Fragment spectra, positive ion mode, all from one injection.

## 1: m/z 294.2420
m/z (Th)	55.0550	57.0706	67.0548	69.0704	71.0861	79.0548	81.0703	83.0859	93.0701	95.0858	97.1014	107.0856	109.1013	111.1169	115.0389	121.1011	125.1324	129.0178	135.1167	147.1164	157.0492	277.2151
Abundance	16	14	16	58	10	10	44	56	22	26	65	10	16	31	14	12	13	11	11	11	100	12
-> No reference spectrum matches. Formula: undetermined. Low-mass fragments fit 147.1164 C11H15+, 135.1167 C10H15+, 125.1324 C9H17+, 111.1169 C8H15+, 109.1013 C8H13+, 107.0856 C8H11+, 97.1014 C7H13+, 95.0858 C7H11+, 93.0701 C7H9+. It comes off at 52.9 min.

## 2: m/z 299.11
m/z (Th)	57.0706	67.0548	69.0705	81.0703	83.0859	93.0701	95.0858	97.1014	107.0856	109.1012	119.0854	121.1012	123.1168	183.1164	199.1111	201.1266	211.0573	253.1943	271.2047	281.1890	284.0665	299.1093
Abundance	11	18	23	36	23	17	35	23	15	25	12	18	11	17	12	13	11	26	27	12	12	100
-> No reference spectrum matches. Formula: undetermined. Low-mass fragments fit 119.0854 C9H11+, 109.1012 C8H13+, 107.0856 C8H11+, 97.1014 C7H13+, 95.0858 C7H11+, 93.0701 C7H9+. It comes off at 52.9 min.

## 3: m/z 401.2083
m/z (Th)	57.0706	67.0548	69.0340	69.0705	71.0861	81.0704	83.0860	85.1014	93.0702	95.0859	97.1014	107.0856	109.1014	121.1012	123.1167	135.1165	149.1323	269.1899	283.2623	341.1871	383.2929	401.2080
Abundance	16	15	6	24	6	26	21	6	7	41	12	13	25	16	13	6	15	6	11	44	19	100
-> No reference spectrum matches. Formula: undetermined. Low-mass fragments fit 149.1323 C11H17+, 135.1165 C10H15+, 123.1167 C9H15+, 109.1014 C8H13+, 107.0856 C8H11+, 97.1014 C7H13+, 95.0859 C7H11+, 93.0702 C7H9+, 85.1014 C6H13+. It comes off at 52.9 min.

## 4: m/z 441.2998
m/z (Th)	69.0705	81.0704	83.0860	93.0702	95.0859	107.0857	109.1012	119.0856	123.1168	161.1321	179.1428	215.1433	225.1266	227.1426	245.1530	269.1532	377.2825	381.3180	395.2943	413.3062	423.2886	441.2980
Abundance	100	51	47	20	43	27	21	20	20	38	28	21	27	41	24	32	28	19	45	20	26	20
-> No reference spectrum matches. Formula: undetermined. Low-mass fragments fit 161.1321 C12H17+, 123.1168 C9H15+, 119.0856 C9H11+, 109.1012 C8H13+, 107.0857 C8H11+, 95.0859 C7H11+, 93.0702 C7H9+. It comes off at 52.9 min.

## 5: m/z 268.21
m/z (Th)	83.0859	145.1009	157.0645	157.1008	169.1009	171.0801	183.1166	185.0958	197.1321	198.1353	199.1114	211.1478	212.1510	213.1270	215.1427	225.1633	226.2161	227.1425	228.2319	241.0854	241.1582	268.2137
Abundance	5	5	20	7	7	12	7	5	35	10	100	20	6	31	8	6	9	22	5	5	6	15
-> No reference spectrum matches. Formula: undetermined. It comes off at 52.9 min.

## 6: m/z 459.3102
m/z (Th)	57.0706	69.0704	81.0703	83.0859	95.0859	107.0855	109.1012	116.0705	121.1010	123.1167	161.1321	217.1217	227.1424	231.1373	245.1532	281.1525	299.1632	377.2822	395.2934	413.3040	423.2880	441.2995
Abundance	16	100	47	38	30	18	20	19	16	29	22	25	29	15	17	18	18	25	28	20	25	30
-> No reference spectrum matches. Formula: undetermined. Low-mass fragments fit 161.1321 C12H17+, 123.1167 C9H15+, 116.0705 C5H10NO2+, 109.1012 C8H13+, 107.0855 C8H11+, 95.0859 C7H11+. It comes off at 52.9 min.

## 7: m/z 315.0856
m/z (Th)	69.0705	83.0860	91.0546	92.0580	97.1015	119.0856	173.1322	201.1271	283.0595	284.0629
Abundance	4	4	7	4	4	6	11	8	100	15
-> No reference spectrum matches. Formula: undetermined. Low-mass fragments fit 119.0856 C9H11+. It comes off at 52.9 min.

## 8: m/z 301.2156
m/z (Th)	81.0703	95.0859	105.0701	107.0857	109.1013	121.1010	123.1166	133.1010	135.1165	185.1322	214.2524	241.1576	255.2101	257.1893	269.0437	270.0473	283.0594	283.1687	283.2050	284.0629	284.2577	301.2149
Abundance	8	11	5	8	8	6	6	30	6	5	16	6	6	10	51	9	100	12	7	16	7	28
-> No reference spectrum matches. Formula: undetermined. Low-mass fragments fit 135.1165 C10H15+, 133.1010 C10H13+, 123.1166 C9H15+, 109.1013 C8H13+, 107.0857 C8H11+, 105.0701 C8H9+. It comes off at 52.9 min.

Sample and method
Source: Aspergillus wentii
Instrument: Q Exactive
Data set: FAC-MS A terreus
Repository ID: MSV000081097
